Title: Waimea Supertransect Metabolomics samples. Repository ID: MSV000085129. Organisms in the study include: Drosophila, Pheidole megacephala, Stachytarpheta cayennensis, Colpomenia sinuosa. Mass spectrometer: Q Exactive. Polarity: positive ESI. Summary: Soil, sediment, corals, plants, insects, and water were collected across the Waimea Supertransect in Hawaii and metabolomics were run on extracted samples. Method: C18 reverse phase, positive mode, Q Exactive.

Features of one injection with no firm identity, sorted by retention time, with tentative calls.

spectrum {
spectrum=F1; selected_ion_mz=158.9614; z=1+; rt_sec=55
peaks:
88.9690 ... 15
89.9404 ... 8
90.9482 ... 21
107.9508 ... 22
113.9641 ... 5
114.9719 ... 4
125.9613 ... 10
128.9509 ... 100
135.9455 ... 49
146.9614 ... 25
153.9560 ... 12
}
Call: Reads as inorganic or metal-containing ion. Confidence 0.80.

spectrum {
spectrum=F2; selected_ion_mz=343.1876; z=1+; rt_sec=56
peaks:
85.0292 ... 5 C4H5O2+
102.0555 ... 7 C4H8NO2+
110.0968 ... 33 C7H12N+
128.0714 ... 5 C6H10NO2+
188.1066 ... 9 C12H14NO+
190.0869 ... 6
234.1137 ... 8 C13H16NO3+
252.1228 ... 35 C13H18NO4+
279.1701 ... 20 C15H23N2O3+
297.1804 ... 33 C15H25N2O4+
325.1419 ... 7
325.1760 ... 100 C16H25N2O5+
343.1924 ... 35
}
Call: Tentative composition C16H27N2O6+. Confidence 0.53.

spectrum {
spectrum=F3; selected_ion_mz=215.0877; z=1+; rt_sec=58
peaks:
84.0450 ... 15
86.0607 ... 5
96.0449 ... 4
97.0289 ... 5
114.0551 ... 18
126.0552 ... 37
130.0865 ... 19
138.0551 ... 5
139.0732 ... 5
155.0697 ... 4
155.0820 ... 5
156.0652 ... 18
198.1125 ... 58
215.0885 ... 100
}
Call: Unknown.

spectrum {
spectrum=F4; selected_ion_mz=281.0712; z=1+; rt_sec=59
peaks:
81.0453 ... 8 C4H5N2+
122.0715 ... 28 C6H8N3+
123.0794 ... 66 C6H9N3+•
134.0973 ... 3 C9H12N+
235.1092 ... 3
237.0807 ... 12 C10H13N4OS+
245.1284 ... 5
253.1672 ... 3
263.1047 ... 5
263.1388 ... 8
281.0716 ... 100 C11H13N4O3S+ (precursor)
}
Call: Tentative composition C11H13N4O3S+. Confidence 0.90.

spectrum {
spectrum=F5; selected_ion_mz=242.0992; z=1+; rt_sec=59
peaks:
91.0545 ... 9 C7H7+
122.0601 ... 16 C7H8NO+
133.1014 ... 9
150.0546 ... 9 C8H8NO2+
168.1011 ... 9
182.0810 ... 20 C9H12NO3+
182.1174 ... 8
194.1174 ... 14
198.1279 ... 8
201.0735 ... 24 C7H14NaO5+
206.1169 ... 10
224.1284 ... 12
224.1643 ... 13
242.0992 ... 100 C9H17NNaO5+ (precursor)
}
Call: Tentative composition C9H17NNaO5+. A better scan would help confirm this. Confidence 0.72.

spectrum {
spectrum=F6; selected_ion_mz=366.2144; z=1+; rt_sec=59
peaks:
75.0448 ... 8 C3H7O2+
83.0497 ... 17 C5H7O+
85.0289 ... 15 C4H5O2+
88.0763 ... 17 C4H10NO+
99.0445 ... 3 C5H7O2+
111.0443 ... 11 C6H7O2+
126.0551 ... 3 C6H8NO2+
129.0549 ... 7 C6H9O3+
132.1021 ... 24 C6H14NO2+
138.0551 ... 4 C7H8NO2+
156.1024 ... 3 C8H14NO2+
157.0497 ... 7 C7H9O4+
174.1127 ... 5 C8H16NO3+
366.2129 ... 100 C16H32NO8+ (precursor)
}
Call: Tentative composition C16H32NO8+. Confidence 0.84.

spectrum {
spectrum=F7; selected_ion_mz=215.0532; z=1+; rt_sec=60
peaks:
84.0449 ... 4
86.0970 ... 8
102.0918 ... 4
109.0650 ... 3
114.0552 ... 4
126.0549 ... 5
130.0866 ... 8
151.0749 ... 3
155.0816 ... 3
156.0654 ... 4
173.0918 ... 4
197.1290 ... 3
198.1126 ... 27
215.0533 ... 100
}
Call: By mass alone: 84.0449 C4H6NO+.

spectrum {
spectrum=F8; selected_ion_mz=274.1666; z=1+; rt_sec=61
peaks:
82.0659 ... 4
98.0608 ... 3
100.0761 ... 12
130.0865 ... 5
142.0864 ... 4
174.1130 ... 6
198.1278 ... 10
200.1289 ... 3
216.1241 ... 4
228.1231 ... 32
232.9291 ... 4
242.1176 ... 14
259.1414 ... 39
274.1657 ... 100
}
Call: By mass alone: 98.0608 C5H8NO+, 82.0659 C5H8N+.
